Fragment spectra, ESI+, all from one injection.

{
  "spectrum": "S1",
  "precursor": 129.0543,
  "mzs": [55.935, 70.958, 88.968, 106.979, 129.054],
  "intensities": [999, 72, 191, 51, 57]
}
Tentative composition C6H9O3+. Some main peaks are unassigned, so the spectrum may be mixed. It comes off at 19.9 min.

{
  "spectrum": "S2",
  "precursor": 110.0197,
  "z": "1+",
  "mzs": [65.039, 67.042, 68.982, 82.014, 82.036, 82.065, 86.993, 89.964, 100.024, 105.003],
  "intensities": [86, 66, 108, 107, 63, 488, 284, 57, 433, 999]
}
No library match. No formula scored well. By mass alone: 65.039 C5H5+. It comes off at 19.8 min.

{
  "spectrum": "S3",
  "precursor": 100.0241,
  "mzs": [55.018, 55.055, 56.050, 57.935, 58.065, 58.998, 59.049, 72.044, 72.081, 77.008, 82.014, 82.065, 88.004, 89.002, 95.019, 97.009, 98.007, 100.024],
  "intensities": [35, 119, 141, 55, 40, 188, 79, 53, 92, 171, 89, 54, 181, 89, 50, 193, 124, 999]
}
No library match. No formula scored well. Neutral losses: H2O to 82.014. It comes off at 19.1 min.

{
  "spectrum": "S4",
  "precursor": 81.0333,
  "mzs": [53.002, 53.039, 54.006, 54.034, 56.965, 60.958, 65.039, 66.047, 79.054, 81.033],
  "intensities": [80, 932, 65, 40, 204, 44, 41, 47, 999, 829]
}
The ion is C5H5O+. It comes off at 19.2 min.

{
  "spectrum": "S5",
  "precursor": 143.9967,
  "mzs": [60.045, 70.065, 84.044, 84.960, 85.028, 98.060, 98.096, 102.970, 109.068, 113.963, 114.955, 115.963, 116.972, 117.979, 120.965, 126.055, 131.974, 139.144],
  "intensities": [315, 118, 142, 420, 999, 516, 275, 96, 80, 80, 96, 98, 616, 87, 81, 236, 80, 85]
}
Reads as inorganic or metal-containing ion. This scan alone may not settle the call. It comes off at 19.9 min.

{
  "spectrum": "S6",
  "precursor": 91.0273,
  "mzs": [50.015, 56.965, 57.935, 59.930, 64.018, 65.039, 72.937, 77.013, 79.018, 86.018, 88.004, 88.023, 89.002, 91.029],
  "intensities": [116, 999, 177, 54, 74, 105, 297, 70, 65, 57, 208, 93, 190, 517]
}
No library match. No formula scored well. By mass alone: 64.018 C4H2N+. It comes off at 18.2 min.

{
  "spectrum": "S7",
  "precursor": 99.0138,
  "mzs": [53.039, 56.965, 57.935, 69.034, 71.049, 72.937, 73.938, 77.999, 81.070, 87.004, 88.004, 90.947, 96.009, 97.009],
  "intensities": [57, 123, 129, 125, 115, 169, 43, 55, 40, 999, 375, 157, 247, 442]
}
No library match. No formula scored well. By mass alone: 53.039 C4H5+. It comes off at 18.6 min.

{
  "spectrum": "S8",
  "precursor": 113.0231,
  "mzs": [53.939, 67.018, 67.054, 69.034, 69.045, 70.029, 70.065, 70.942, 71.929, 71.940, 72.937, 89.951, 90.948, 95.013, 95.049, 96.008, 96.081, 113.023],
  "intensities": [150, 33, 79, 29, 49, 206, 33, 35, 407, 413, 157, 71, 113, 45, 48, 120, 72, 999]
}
Ion C5H5O3+, likely [M+H]+ of C5H4O3; structure open. It comes off at 19.4 min.

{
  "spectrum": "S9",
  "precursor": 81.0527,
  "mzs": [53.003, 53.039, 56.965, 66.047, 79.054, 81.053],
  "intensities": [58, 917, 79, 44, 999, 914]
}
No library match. No formula scored well. It comes off at 19.6 min.

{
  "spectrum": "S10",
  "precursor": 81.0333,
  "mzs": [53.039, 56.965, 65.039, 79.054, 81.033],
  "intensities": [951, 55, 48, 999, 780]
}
The ion is C5H5O+. It comes off at 19.8 min.

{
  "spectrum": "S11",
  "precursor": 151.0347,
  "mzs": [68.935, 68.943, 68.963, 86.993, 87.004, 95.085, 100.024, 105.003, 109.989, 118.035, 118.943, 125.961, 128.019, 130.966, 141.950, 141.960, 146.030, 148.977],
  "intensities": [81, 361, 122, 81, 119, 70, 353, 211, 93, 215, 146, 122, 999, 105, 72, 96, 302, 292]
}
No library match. No formula scored well. It comes off at 18.2 min.

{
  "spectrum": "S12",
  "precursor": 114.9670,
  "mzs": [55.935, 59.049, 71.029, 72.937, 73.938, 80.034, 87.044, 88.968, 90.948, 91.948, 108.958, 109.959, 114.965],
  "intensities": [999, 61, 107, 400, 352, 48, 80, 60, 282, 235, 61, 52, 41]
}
Reads as inorganic or metal-containing ion. It comes off at 18.8 min.

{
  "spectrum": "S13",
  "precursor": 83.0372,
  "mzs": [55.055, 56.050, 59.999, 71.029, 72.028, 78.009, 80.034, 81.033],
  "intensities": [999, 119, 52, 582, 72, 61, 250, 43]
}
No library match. No formula scored well. It comes off at 19.5 min.

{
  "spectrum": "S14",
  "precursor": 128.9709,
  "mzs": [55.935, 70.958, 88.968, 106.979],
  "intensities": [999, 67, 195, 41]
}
Reads as inorganic or metal-containing ion. It comes off at 18.4 min.

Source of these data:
Organism: Homo sapiens
Sample: material: saliva; method: LC-MS/MS positive, data-dependent MS2 setting IE2
Data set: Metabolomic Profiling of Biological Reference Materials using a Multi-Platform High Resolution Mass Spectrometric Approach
